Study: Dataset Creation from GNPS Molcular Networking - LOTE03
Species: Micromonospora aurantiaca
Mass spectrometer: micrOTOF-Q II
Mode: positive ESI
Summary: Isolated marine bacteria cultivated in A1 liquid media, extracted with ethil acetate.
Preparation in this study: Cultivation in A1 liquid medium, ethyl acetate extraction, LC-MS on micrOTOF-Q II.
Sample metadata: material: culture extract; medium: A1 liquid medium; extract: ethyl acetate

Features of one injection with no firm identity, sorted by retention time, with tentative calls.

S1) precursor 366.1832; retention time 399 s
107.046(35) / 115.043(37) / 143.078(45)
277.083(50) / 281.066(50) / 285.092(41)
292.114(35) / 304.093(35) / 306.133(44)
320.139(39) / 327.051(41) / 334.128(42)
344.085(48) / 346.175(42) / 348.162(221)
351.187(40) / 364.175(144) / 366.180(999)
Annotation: Mass differences fit HF to 346.175, C2H6O to 320.139. Formula: undetermined. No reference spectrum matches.

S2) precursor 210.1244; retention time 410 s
91.052(999) C2H7N2O2+ (loss of C8H9N) / 92.054(138) / 93.059(21)
95.047(154) / 98.056(53) / 103.052(61) C8H7+ (loss of C2H9N3O2)
107.050(264) C7H7O+ (loss of C3H9N3O) / 108.063(130) / 115.052(53) C4H7N2O2+ (loss of C6H9N)
118.038(26) / 119.051(722) C8H7O+ (loss of C2H9N3O) / 120.054(41)
124.083(24) / 136.054(77) / 137.058(26)
149.101(22) / 151.080(910) / 152.088(75)
Annotation: Best ion formula, uncertain: C10H16N3O2+. Likely class: Phenols. Confidence 0.59.
Candidates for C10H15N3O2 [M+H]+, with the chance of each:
  COc1cc(CCNC(=N)N)ccc1O (in silico) (0.11)
  COc1ccc(CCNC(=N)N)cc1O (in silico) (0.03)
  not listed (0.86)

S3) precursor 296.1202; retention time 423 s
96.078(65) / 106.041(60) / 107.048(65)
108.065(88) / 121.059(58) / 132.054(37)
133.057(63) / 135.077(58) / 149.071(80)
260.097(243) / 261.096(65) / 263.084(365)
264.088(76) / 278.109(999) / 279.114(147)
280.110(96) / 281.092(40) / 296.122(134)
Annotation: Mass differences fit H2O to 278.109, 2 H2O to 260.097. Low-mass fragments fit 108.065 C3H10NO3+. Formula: undetermined. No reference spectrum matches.

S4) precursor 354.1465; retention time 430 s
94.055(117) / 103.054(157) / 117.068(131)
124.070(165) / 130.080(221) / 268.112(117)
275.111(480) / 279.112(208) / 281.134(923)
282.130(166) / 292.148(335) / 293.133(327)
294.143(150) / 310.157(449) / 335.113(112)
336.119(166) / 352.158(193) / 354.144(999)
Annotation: Mass differences fit CO2 to 310.157, C2H5NO2 to 279.112. Formula: undetermined. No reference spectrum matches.

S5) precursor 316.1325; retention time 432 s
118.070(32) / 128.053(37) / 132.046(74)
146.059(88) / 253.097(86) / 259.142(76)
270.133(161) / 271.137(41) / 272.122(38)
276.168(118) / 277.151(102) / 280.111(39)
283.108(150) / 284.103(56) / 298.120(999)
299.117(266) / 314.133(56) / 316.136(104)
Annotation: Mass differences fit H2O to 298.120. Formula candidates: C14H23NO5P+, score 0.82. Top candidate: [M+H]+ of C14H22NO5P. Under C14H23NO5P+: fragments: 298.120 C14H21NO4P+, 284.103 C13H19NO4P+, 253.097 C13H18O3P+, 146.059 C9H8NO+, 132.046 C8H6NO+. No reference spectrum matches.

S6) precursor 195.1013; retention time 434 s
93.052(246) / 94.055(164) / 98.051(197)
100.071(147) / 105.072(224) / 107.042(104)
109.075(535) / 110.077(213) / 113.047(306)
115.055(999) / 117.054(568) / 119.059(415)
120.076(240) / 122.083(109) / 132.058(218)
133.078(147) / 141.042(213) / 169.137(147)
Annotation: Mass differences fit C6H6 to 117.054. Low-mass fragments fit 117.054 C5H9O3+. Formula: undetermined. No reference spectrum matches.

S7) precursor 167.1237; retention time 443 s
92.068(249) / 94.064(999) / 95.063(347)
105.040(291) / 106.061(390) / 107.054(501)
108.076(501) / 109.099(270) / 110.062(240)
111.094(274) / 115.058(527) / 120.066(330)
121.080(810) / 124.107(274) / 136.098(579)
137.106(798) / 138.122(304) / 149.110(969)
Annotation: Formula: undetermined. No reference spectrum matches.

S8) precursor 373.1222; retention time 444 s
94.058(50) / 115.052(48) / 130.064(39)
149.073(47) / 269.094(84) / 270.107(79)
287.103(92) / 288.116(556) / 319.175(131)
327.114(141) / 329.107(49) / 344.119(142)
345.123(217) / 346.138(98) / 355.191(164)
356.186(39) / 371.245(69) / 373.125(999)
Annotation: Mass differences fit CH2O2 to 327.114. Formula candidates: C22H17N2O4+, score 0.15. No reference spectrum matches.

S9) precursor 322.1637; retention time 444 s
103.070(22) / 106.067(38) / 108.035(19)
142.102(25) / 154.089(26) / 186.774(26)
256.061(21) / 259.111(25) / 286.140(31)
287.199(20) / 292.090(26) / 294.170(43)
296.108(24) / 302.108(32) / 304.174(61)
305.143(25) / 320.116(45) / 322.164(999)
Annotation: Mass differences fit CO to 294.170, 2 H2O to 286.140. Formula: undetermined. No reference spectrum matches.

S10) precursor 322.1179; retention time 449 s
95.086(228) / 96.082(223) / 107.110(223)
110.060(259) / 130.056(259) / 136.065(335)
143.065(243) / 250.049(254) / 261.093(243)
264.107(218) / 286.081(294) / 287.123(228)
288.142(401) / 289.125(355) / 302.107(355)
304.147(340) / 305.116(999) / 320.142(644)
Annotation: The ion is C16H17N3NaO3+. Another ion of the same compound would help confirm this.

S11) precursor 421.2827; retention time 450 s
98.057(107) / 110.063(53) / 112.028(47)
113.070(79) C5H9N2O+ / 114.093(999) C6H12NO+ / 119.049(77) C8H7O+
127.089(102) / 138.131(696) / 139.135(47)
151.080(97) / 153.070(64) C12H9+ / 154.079(704)
155.085(73) C12H11+ / 155.158(170) / 166.131(59)
183.160(110) C9H19N4+ / 211.158(364) / 212.155(60)
Annotation: Best ion formula, uncertain: C22H37N4O4+. Confidence 0.65.
Candidates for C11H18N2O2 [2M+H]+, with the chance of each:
  Cyclo(proline-leucine), CC(C)CC1NC(=O)C2CCCN2C1=O (0.30)
  not listed (0.70)

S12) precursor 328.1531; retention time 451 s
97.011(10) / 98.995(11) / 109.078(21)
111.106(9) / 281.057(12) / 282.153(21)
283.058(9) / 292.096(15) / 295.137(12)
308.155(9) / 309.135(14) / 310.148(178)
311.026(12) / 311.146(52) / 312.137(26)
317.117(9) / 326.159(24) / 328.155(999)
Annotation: Best ion formula, uncertain: C19H22NO4+.

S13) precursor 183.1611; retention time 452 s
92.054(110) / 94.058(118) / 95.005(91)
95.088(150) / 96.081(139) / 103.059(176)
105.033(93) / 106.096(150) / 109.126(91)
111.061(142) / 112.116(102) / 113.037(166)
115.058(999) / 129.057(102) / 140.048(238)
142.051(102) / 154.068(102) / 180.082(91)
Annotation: Formula: undetermined. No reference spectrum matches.

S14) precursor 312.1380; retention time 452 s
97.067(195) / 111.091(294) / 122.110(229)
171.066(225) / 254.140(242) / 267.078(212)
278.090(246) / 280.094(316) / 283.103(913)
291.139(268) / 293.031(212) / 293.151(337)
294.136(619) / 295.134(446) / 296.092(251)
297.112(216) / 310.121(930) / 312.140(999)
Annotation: Mass differences fit C2H7N to 267.078. Formula: undetermined. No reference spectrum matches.

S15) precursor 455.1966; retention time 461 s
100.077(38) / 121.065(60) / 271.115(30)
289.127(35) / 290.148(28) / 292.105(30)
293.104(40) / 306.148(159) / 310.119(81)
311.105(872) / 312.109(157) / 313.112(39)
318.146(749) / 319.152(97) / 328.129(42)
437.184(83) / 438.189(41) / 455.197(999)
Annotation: Formula candidates: C23H27N4O6+, score 0.18. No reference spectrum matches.

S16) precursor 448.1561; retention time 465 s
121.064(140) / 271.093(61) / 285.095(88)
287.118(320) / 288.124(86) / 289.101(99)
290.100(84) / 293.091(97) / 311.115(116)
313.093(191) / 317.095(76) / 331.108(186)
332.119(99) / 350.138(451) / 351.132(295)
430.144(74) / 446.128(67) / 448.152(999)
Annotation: Mass differences fit H2O to 430.144. Formula candidates: C22H27NO7P+, score 0.66; C21H26N3O6S+, score 0.13. Top candidate: [M+H]+ of C22H26NO7P. Under C22H27NO7P+: assigned ions: 430.144 C22H25NO6P+, 331.108 C18H20O4P+, 317.095 C17H18O4P+, 289.101 C16H18O3P+, 271.093 C9H20O7P+, 121.064 C8H9O+. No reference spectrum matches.

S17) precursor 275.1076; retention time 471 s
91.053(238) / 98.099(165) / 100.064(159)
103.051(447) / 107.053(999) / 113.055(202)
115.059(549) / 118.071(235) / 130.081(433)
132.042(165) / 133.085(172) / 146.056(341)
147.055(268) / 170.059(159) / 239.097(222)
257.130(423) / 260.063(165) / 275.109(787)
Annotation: Mass differences fit C6H10O5 to 113.055. Formula: undetermined. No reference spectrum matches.

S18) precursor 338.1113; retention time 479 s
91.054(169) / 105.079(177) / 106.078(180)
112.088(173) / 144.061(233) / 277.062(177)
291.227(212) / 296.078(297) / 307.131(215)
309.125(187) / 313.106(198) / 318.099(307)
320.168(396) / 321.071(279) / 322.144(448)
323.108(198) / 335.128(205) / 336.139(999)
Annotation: The ion is C16H17N3NaO4+. Another ion of the same compound would help confirm this. Much of the strong signal is not assigned to this ion.

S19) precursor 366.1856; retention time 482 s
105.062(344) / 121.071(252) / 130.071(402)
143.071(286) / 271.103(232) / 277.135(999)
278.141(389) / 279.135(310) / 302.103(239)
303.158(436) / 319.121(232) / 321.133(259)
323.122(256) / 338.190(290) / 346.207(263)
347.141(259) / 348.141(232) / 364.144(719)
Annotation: Mass differences fit CO to 338.190. Formula: undetermined. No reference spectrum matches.

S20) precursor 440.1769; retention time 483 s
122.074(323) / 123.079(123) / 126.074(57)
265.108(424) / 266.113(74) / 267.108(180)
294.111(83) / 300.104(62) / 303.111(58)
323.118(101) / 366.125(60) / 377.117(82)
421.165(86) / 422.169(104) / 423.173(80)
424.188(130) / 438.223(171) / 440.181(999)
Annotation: Formula candidates: C24H24F2N3O3+, score 0.26; C21H25F3N3O4+, score 0.18. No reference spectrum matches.

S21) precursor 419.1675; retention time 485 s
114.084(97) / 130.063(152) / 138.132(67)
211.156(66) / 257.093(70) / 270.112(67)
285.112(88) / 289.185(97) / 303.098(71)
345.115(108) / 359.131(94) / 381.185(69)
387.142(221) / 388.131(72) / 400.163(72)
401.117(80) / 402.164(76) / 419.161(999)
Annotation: Mass differences fit CH4O to 387.142. Formula: undetermined. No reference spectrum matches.

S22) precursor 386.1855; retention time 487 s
106.068(14) / 122.072(125) C6H8N3+ / 123.082(29) C8H11O+
132.045(42) C8H6NO+ / 133.050(19) / 264.109(19) C11H14N5O3+ (loss of C8H10O)
271.112(12) / 340.165(13) / 342.197(38) C18H24N5O2+ (loss of CO2)
343.203(19) / 358.191(14) C18H24N5O3+ (loss of CO) / 366.120(11)
367.153(14) / 368.176(137) C19H22N5O3+ (loss of H2O) / 369.182(32)
370.277(12) / 384.149(20) / 386.186(999) C19H24N5O4+ (precursor)
Annotation: Best ion formula, uncertain: C19H24N5O4+. A better scan would help confirm this. Confidence 0.79.

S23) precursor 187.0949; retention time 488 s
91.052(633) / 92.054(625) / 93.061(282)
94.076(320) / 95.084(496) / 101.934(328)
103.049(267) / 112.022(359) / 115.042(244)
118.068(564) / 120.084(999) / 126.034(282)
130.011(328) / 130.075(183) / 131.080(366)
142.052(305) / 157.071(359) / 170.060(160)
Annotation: Low-mass fragments fit 131.080 C5H11N2O2+. Formula: undetermined. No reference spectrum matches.

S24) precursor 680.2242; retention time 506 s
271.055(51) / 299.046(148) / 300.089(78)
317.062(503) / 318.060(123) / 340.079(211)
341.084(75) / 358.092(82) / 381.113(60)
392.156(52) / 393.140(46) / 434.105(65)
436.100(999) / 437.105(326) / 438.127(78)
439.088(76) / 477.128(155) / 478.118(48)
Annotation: Formula candidates: C31H38NO16+, score 0.22. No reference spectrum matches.

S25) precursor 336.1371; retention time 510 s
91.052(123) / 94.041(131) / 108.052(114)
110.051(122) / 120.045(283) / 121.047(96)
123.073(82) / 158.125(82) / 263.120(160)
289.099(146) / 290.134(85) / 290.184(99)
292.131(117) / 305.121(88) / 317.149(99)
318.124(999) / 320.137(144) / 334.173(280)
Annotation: Mass differences fit H2O to 318.124. Formula candidates: C19H18N3O3+, score 0.61; C16H19FN3O4+, score 0.39. Top candidate: [M+H]+ of C19H17N3O3. Under C19H18N3O3+: assigned ions: 318.124 C19H16N3O2+, 289.099 C18H13N2O2+, 263.120 C17H15N2O+, 120.045 C7H6NO+, 94.041 C4H4N3+, 91.052 C2H7N2O2+. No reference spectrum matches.
